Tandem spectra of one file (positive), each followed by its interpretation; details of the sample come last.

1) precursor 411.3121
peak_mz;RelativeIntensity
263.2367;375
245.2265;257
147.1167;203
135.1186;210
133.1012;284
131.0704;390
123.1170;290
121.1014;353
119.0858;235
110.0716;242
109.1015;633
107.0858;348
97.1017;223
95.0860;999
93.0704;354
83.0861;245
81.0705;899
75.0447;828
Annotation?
Best ion formula, uncertain: C24H43O5+. Another ion of the same compound would help confirm this. Confidence 0.73. tR 298 s.

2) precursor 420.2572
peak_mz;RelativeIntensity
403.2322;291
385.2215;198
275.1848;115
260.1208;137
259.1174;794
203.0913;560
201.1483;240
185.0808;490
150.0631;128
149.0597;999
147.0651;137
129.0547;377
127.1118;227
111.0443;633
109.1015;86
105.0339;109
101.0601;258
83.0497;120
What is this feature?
Precursor loses NH3 to 403.2322, H2O + NH3 to 385.2215. C20H38NO8+; most likely C20H34O8 as [M+NH4]+. No structure assigned. Confidence 0.77. tR 301 s.

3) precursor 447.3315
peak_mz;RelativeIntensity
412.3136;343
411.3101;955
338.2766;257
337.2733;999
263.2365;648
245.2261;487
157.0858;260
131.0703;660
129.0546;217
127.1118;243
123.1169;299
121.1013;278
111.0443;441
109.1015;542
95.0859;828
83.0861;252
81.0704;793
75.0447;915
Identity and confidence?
Precursor loses 2 H2O to 411.3101. Best ion formula, uncertain: C24H47O7+. Another ion of the same compound would help confirm this. Confidence 0.70. tR 301 s.

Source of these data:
Listed for the study as a whole: Homo sapiens, environmental samples
Acquired on: Orbitrap (Q-Exactive)
Study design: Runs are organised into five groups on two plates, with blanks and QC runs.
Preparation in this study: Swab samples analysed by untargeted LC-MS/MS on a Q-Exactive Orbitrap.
Material: swab
